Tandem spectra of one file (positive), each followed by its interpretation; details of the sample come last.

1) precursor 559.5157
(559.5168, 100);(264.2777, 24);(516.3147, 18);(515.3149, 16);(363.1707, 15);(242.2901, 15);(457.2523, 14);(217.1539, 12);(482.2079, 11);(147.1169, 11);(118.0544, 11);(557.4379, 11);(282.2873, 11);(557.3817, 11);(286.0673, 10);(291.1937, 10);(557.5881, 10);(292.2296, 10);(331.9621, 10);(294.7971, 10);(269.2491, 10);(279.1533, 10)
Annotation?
Tentative composition C34H68N2NaO2+. This ion alone may not settle the call. Retention time: 11.0 min.

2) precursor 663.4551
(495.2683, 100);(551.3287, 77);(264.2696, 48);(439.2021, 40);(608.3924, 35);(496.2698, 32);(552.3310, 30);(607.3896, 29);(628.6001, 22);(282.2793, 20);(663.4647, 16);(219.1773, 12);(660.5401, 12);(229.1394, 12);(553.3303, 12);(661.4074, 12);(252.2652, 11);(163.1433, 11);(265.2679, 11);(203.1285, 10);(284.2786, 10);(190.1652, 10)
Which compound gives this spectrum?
[M+H]+ of C42H63O4P; a weak lead is Tris(2,4-di-tert-butylphenyl)phosphate, CC(C)(C)c1ccc(OP(=O)(Oc2ccc(C(C)(C)C)cc2C(C)(C)C)Oc2ccc(C(C)(C)C)cc2C(C)(C)C)c(C(C)(C)C)c1 or something close to it. Retention time: 12.8 min.

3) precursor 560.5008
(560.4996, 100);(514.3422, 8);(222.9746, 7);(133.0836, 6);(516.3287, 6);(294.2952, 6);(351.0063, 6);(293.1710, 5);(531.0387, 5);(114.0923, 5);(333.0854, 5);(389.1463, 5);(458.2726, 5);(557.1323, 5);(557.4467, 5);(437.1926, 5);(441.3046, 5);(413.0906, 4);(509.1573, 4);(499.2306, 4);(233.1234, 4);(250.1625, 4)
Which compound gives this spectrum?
The ion is C34H67NNaO3+. This ion alone may not settle the call. Retention time: 12.5 min.

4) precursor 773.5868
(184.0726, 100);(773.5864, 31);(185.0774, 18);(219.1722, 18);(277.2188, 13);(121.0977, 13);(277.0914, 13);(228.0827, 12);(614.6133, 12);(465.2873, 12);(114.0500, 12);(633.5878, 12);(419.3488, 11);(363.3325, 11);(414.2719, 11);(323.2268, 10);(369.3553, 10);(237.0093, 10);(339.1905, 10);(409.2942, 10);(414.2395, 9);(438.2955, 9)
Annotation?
Ion C42H82N2O8P+, likely [M+NH4]+ of C42H78NO8P; structure open. Class: Glycerophospholipids. A better scan would help confirm this. Estimated probability 0.75. Retention time: 9.1 min.
Annotated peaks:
773.5864 C42H82N2O8P+ (precursor)
438.2955 C21H45NO6P+
228.0827 C17H10N+
219.1722 C10H23N2O3+
184.0726 C5H15NO4P+
121.0977 C4H13N2O2+

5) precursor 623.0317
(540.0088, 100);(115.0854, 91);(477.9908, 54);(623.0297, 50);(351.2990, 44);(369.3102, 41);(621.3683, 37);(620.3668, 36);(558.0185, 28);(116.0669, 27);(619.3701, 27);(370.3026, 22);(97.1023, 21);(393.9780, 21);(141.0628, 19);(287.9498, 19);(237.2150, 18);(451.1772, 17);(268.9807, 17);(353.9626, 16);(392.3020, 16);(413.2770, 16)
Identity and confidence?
Small ions: 115.0854 C5H11N2O+, 97.1023 C7H13+. Formula: undetermined. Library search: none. Retention time: 12.0 min.

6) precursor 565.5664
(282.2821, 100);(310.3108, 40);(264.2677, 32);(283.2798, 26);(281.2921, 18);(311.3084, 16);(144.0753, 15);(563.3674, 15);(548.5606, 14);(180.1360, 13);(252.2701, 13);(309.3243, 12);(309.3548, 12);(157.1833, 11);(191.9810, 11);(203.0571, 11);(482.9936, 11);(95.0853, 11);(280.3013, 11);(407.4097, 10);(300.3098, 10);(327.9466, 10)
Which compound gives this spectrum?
Tentative composition C36H73N2O2+. A better scan would help confirm this. Some main peaks are unassigned, so the spectrum may be mixed. Retention time: 11.3 min.

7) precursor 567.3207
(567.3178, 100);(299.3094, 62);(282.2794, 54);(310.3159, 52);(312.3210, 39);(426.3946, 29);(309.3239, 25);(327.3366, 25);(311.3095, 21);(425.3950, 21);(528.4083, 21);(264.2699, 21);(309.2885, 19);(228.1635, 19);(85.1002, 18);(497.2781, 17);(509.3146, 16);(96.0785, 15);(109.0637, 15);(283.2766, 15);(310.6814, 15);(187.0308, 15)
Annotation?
Small ions: 85.1002 C6H13+. Formula: undetermined. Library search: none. Retention time: 10.0 min.

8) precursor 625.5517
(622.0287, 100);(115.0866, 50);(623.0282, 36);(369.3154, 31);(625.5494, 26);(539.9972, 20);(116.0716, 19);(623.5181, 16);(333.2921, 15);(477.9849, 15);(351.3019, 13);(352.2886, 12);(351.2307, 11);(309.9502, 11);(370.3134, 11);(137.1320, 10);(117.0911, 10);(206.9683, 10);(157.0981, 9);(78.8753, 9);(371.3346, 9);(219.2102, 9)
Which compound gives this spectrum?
Small ions: 116.0716 C5H10NO2+, 115.0866 C5H11N2O+. Formula: undetermined. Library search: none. Retention time: 11.7 min.

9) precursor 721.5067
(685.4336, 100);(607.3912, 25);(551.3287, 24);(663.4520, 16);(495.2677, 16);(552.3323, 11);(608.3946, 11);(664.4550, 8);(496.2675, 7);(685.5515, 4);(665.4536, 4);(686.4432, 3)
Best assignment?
Tentative composition C44H70N2O4P+. This ion alone may not settle the call. Estimated probability 0.79. Retention time: 12.9 min.
Annotated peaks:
663.4520 C42H64O4P+ (loss of C2H6N2)
607.3912 C38H56O4P+
551.3287 C34H48O4P+
495.2677 C30H40O4P+

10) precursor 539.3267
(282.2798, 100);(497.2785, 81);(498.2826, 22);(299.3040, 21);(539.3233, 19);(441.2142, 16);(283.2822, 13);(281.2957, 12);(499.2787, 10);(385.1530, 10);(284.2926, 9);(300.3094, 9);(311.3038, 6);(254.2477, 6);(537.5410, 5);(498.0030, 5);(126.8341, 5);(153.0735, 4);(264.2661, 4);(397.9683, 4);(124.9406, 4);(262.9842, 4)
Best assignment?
Tentative composition C31H49NaO4P+. This ion alone may not settle the call. Retention time: 10.4 min.

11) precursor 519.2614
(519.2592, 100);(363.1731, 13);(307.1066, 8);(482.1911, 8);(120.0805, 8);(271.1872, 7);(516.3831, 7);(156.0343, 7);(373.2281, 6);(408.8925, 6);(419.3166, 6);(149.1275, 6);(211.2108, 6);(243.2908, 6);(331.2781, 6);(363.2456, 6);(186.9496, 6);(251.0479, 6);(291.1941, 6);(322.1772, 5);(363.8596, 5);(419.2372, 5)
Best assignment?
Small ions: 149.1275 C6H17N2O2+, 120.0805 C8H10N+. Formula: undetermined. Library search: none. Retention time: 8.3 min.

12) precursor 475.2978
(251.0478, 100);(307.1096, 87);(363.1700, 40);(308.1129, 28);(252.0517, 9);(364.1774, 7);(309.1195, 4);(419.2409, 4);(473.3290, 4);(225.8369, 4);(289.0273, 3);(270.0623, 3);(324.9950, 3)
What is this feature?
Ion C28H44O4P+, likely [M+H]+ of C28H43O4P; structure open. Class: Organic phosphoric acids and derivatives. Estimated probability 0.86. Retention time: 8.3 min.
Annotated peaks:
363.1700 C20H28O4P+
307.1096 C16H20O4P+
Structure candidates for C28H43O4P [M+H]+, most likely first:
bis(2,4-ditert-butylphenyl) hydrogen phosphate, CC(C)(C)c1ccc(OP(=O)(O)Oc2ccc(C(C)(C)C)cc2C(C)(C)C)c(C(C)(C)C)c1, p=0.30
bis(2,6-ditert-butylphenyl) hydrogen phosphate, CC(C)(C)c1cccc(C(C)(C)C)c1OP(=O)(O)Oc1c(C(C)(C)C)cccc1C(C)(C)C, p=0.07
CC(C)(C)CC(C)(C)c1ccc(OP(=O)(O)Oc2ccc(C(C)(C)CC(C)(C)C)cc2)cc1, p=0.04
bis(3,5-ditert-butylphenyl) hydrogen phosphate, CC(C)(C)c1cc(OP(=O)(O)Oc2cc(C(C)(C)C)cc(C(C)(C)C)c2)cc(C(C)(C)C)c1, p=0.03
something else, p=0.56

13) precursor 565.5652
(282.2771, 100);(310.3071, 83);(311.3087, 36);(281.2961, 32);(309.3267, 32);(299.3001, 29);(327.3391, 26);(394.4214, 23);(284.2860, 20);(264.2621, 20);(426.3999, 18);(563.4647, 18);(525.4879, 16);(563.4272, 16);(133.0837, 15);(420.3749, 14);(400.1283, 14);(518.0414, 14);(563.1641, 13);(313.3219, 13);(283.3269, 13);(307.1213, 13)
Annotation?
Tentative composition C36H73N2O2+. Some main peaks are unassigned, so the spectrum may be mixed. Retention time: 10.0 min.

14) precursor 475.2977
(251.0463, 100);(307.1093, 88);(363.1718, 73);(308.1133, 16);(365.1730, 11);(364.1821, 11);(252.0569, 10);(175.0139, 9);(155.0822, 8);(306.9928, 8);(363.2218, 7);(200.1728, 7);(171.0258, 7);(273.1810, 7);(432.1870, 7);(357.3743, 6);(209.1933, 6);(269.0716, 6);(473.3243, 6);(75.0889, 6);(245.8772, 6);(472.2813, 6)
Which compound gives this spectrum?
Tentatively bis(2,4-ditert-butylphenyl) hydrogen phosphate, CC(C)(C)c1ccc(OP(=O)(O)Oc2ccc(C(C)(C)C)cc2C(C)(C)C)c(C(C)(C)C)c1 (C28H43O4P, [M+H]+). Class: Organic phosphoric acids and derivatives. Estimated probability 0.66. Retention time: 8.2 min.
Annotated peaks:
363.1718 C20H28O4P+
307.1093 C16H20O4P+
251.0463 C12H12O4P+
155.0822 C5H16O3P+
Structure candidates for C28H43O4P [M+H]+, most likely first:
bis(2,4-ditert-butylphenyl) hydrogen phosphate, CC(C)(C)c1ccc(OP(=O)(O)Oc2ccc(C(C)(C)C)cc2C(C)(C)C)c(C(C)(C)C)c1, p=0.66
something else, p=0.34

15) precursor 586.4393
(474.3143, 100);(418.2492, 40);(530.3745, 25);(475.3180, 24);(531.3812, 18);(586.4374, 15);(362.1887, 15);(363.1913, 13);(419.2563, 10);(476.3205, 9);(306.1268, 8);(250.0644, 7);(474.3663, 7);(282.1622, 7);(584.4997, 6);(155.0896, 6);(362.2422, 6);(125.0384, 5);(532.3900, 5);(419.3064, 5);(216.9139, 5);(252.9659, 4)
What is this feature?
Ion C36H61NO3P+, likely [M+H]+ of C36H60NO3P; structure open. Class: Benzene and substituted derivatives. Estimated probability 0.78. Retention time: 11.7 min.
Annotated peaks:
586.4374 C36H61NO3P+ (precursor)
532.3900 C32H55NO3P+ (loss of C4H6)
530.3745 C32H53NO3P+ (loss of C4H8)
474.3143 C28H45NO3P+
418.2492 C24H37NO3P+
362.1887 C20H29NO3P+
Structure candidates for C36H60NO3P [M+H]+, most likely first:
CCCCN(CCCC)P(=O)(Oc1ccc(C(C)(C)C)cc1C(C)(C)C)Oc1ccc(C(C)(C)C)cc1C(C)(C)C (in silico), p=0.11
CC(C)(C)c1cc(C(C)(C)C)c(OP(N)(=O)Oc2c(C(C)(C)C)cc(C(C)(C)C)cc2C(C)(C)C)c(C(C)(C)C)c1 (in silico), p=0.03
something else, p=0.86

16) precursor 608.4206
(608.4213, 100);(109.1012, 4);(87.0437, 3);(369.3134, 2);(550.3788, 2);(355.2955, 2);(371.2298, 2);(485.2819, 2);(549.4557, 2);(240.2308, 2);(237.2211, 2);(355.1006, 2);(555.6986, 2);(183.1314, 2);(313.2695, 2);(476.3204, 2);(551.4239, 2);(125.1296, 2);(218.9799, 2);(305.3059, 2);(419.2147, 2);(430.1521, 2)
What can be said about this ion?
Tentative composition C38H55N3NaO2+. This ion alone may not settle the call. Retention time: 11.7 min.

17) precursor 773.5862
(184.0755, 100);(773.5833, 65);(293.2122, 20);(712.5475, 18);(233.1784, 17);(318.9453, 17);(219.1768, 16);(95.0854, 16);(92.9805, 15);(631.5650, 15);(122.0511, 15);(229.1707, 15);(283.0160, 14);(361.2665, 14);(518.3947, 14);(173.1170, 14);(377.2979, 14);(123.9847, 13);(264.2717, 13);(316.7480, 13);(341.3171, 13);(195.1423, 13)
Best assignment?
Ion C42H82N2O8P+, likely [M+NH4]+ of C42H78NO8P; structure open. A better scan would help confirm this. Estimated probability 0.72. Retention time: 9.0 min.
Annotated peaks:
773.5833 C42H82N2O8P+ (precursor)
518.3947 C28H57NO5P+
341.3171 C20H41N2O2+
184.0755 C12H10NO+
173.1170 C9H17O3+
95.0854 C7H11+

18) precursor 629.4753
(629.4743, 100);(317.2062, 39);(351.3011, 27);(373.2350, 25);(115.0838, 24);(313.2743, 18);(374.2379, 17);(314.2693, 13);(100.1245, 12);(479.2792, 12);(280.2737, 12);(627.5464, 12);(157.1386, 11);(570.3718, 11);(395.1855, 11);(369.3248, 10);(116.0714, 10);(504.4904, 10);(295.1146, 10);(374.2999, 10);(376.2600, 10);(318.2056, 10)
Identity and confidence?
Tentative composition C37H66NaO6+. Retention time: 11.3 min.

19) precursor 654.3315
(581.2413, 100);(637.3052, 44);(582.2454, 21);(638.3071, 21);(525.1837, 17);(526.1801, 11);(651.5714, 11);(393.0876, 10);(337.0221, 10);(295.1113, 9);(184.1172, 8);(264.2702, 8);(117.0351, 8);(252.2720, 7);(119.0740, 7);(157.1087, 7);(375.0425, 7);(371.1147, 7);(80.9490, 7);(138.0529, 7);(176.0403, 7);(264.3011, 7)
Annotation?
Tentative composition C33H54NO8P2+. The call may need more than this one scan. Estimated probability 0.69. Retention time: 8.7 min.
Annotated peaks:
637.3052 C33H51O8P2+ (loss of NH3)
581.2413 C29H43O8P2+ (loss of C4H11N)
526.1801 C24H34NO8P2+
525.1837 C25H35O8P2+
393.0876 C15H23O8P2+
375.0425 C14H17O8P2+
264.2702 C18H34N+
Structure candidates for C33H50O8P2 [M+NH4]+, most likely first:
CC(C)(C)c1ccc(OP2(=O)OCC3(CO2)COP(=O)(Oc2ccc(C(C)(C)C)cc2C(C)(C)C)OC3)c(C(C)(C)C)c1, p=0.34
something else, p=0.66

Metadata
Organism listed for the study: Homo sapiens
Instrument: maXis
Preparation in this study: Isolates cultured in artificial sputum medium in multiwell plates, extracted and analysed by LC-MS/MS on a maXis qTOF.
Material: culture
Medium: artificial sputum medium
Project: CF Strains ASM Media
